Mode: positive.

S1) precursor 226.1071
99.9689 : 8 / 123.0440 : 28 "C7H7O2+" / 131.0490 : 23 "C9H7O+" / 140.0466 : 7 / 147.0439 : 14 "C9H7O2+" / 149.0596 : 100 "C9H9O2+" / 155.0703 : 12 "C8H11O3+" / 156.0147 : 9 / 165.0202 : 21 / 167.0701 : 7 "C9H11O3+" / 174.0256 : 7 / 181.0495 : 15 "C9H9O4+" / 191.0702 : 35 "C11H11O3+" / 209.0806 : 33 "C11H13O4+"
ID: [M+NH4]+ of C11H12O4; a weak lead is 5-(3,4-Dihydroxybenzyl)-4,5-dihydrofuran-2(3H)-one, O=C1CCC(Cc2ccc(O)c(O)c2)O1 or something close to it. Likely class: Phenols. Confidence 0.58. Observed at 473 s.
Structure candidates for C11H12O4 [M+NH4]+, most likely first: 5-(3,4-Dihydroxybenzyl)-4,5-dihydrofuran-2(3H)-one, O=C1CCC(Cc2ccc(O)c(O)c2)O1 0.43 | not listed 0.57

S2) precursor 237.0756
52.0673 : 2 / 55.0543 : 4 "C4H7+" / 89.0596 : 24 "C4H9O2+" / 95.0848 : 2 / 125.0675 : 3 / 163.0748 : 3 "C10H11O2+" / 177.0885 : 3 / 204.0450 : 3 / 222.0508 : 3 / 237.0759 : 100 "C12H13O5+ (precursor)"
ID: Best ion formula, uncertain: C12H13O5+. Confidence 0.68. Observed at 475 s.
Structure candidates for C12H12O5 [M+H]+, most likely first: COc1cc(OC)c2c(c1)OC1OC3OC3C21 0.12 | 3,5,7-trihydroxy-2-propan-2-ylchromen-4-one, CC(C)c1oc2cc(O)cc(O)c2c(=O)c1O 0.05 | Stellatin, COc1cc2oc(C)cc(=O)c2c(O)c1OC 0.04 | not listed 0.79

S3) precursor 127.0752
55.0543 : 11 "C4H7+" / 67.0541 : 32 "C5H7+" / 69.0699 : 7 "C5H9+" / 71.0491 : 9 "C4H7O+" / 79.0539 : 10 "C6H7+" / 81.0333 : 27 "C5H5O+" / 81.0698 : 93 "C6H9+" / 82.0647 : 6 / 83.0853 : 38 "C6H11+" / 85.0646 : 8 "C5H9O+" / 109.0281 : 22 / 109.0647 : 25 "C7H9O+" / 109.1011 : 100 / 127.0751 : 11 "C7H11O2+ (precursor)"
ID: Likely formula C7H10O2 ([M+H]+, ion C7H11O2+). Confidence 0.85. Observed at 476 s.

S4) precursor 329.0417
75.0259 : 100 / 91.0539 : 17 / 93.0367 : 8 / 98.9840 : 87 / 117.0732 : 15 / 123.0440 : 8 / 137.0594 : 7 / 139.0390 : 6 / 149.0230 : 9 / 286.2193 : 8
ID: Best ion formula, uncertain: C15H14KO6+. This ion alone may not settle the call. Observed at 478 s.

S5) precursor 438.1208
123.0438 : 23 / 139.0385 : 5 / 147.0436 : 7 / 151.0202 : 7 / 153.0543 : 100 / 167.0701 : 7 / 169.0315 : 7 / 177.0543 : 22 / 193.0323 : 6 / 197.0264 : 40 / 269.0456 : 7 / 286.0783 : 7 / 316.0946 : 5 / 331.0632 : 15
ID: Small ions: 153.0543 C8H9O3+, 139.0385 C7H7O3+, 123.0438 C7H7O2+. Formula: undetermined. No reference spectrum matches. Observed at 479 s.

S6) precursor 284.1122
131.0490 : 10 "C9H7O+" / 149.0597 : 28 "C9H9O2+" / 161.0595 : 15 "C10H9O2+" / 161.0964 : 9 "C11H13O+" / 168.0781 : 12 "C9H12O3+•" / 185.0595 : 4 "C12H9O2+" / 187.0749 : 5 "C12H11O2+" / 196.0740 : 8 / 203.0708 : 14 "C12H11O3+" / 231.0648 : 100 "C13H11O4+" / 232.0690 : 10 / 249.0751 : 56 "C13H13O5+"
ID: Best ion formula, uncertain: C13H18NO6+. Confidence 0.84. Observed at 481 s.

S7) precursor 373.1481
119.0490 : 10 "C8H7O+" / 123.0440 : 5 "C7H7O2+" / 147.0437 : 21 "C9H7O2+" / 175.0386 : 58 "C10H7O3+" / 177.0547 : 6 "C10H9O3+" / 205.0492 : 13 "C11H9O4+" / 207.0647 : 100 "C11H11O4+" / 208.0690 : 6
ID: [M+H]+ of C17H24O9; a weak lead is COc1cc(C=CC(=O)OCC(O)COCC(O)CO)cc(OC)c1O or something close to it. Confidence 0.50. Observed at 485 s.
Structure candidates for C17H24O9 [M+H]+, most likely first: COc1cc(C=CC(=O)OCC(O)COCC(O)CO)cc(OC)c1O 0.05 | COc1cc(C=CC(=O)OCC(O)COC(CO)CO)cc(OC)c1O 0.05 | not listed 0.90

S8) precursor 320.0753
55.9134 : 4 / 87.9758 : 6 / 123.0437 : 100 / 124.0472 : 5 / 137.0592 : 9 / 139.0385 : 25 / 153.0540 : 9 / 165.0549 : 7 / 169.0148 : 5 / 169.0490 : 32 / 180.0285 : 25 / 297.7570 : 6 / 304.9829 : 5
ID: Formula candidates: C15H14NO7+, score 0.71. Under C15H14NO7+: peaks explained: 180.0285 C8H6NO4+, 169.0490 C8H9O4+, 165.0549 C9H9O3+, 153.0540 C8H9O3+, 139.0385 C7H7O3+, 137.0592 C8H9O2+, 123.0437 C7H7O2+. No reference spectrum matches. Observed at 485 s.

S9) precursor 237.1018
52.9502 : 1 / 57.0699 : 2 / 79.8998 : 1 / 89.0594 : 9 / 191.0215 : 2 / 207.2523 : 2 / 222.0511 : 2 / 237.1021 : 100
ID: Small ions: 57.0699 C4H9+. Formula: undetermined. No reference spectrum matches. Observed at 488 s.

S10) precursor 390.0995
107.0489 : 85 "C7H7O+" / 123.0437 : 7 "C7H7O2+" / 149.0229 : 42 "C8H5O3+" / 165.0012 : 5 "C8H5O2S+" / 197.0260 : 7 "C9H9O3S+" / 206.0258 : 6 "C10H8NO2S+" / 207.0668 : 5 / 238.0537 : 7 "C11H12NO3S+" / 284.0581 : 100 "C12H14NO5S+" / 390.1014 : 34 "C19H20NO6S+ (precursor)"
ID: [M+H]+ of C19H19NO6S; best candidate, uncertain: Indeglitazar, COc1ccc(S(=O)(=O)n2cc(CCC(=O)O)c3cc(OC)ccc32)cc1. Confidence 0.52. Observed at 494 s.

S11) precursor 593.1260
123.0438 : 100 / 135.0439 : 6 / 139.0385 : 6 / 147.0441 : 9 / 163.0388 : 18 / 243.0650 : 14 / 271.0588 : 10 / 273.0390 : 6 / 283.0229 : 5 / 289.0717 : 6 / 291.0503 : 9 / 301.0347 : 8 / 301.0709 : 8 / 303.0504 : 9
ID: Small ions: 139.0385 C7H7O3+, 123.0438 C7H7O2+. Formula candidates: C25H25N2O15+, score 0.16. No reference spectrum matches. Observed at 496 s.

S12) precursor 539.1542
111.0436 : 5 "C6H7O2+" / 123.0438 : 100 "C7H7O2+" / 139.0385 : 22 "C7H7O3+" / 157.0646 : 4 "C11H9O+" / 175.0752 : 4 "C11H11O2+" / 185.0591 : 18 "C12H9O2+" / 203.0701 : 18 "C12H11O3+" / 213.0542 : 17 "C13H9O3+" / 231.0647 : 56 "C13H11O4+" / 241.0503 : 15 / 249.0752 : 48 "C13H13O5+" / 259.0591 : 31 "C14H11O5+" / 369.0956 : 27 "C20H17O7+"
ID: Likely formula C28H26O11 ([M+H]+, ion C28H27O11+). Confidence 0.75. Observed at 496 s.

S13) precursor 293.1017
123.0439 : 31 "C7H7O2+" / 124.0473 : 5 / 131.0489 : 6 "C9H7O+" / 139.0388 : 100 "C7H7O3+" / 140.0422 : 13 / 149.0596 : 30 "C9H9O2+" / 157.0493 : 5 "C7H9O4+" / 257.0440 : 7
ID: [M+H]+ of C15H16O6; best candidate, uncertain: Oc1cc(O)c(CC(O)Cc2ccc(O)c(O)c2)c(O)c1. Confidence 0.66. Observed at 502 s.
Structure candidates for C15H16O6 [M+H]+, most likely first: Oc1cc(O)c(CC(O)Cc2ccc(O)c(O)c2)c(O)c1 0.66 | Oc1cc(O)c(CCC(O)c2cccc(O)c2O)c(O)c1 0.05 | Oc1cc(O)cc(CC(O)Cc2c(O)cc(O)cc2O)c1 0.04 | not listed 0.25

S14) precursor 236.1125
55.0544 : 11 "C4H7+" / 57.0700 : 8 "C4H9+" / 71.0490 : 7 "C4H7O+" / 89.0596 : 57 "C4H9O2+" / 101.0596 : 60 "C5H9O2+" / 109.1010 : 7 "C8H13+" / 123.0439 : 20 "C7H7O2+" / 137.0959 : 6 / 139.0385 : 11 "C7H7O3+" / 147.0437 : 100 "C9H7O2+" / 148.0476 : 6 / 159.0647 : 34 "C7H11O4+" / 189.0207 : 9 / 217.1945 : 7
ID: Best ion formula, uncertain: C9H18NO6+. Confidence 0.89. Observed at 503 s.

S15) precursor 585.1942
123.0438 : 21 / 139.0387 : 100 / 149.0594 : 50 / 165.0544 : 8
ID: Small ions: 139.0387 C7H7O3+, 123.0438 C7H7O2+. Formula candidates: C29H30N4NaO8+, score 0.08. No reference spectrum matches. Observed at 505 s.

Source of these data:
Organisms in the study include: Aspergillaceae sp., Meruliaceae sp.
MS platform: Q Exactive Plus
Study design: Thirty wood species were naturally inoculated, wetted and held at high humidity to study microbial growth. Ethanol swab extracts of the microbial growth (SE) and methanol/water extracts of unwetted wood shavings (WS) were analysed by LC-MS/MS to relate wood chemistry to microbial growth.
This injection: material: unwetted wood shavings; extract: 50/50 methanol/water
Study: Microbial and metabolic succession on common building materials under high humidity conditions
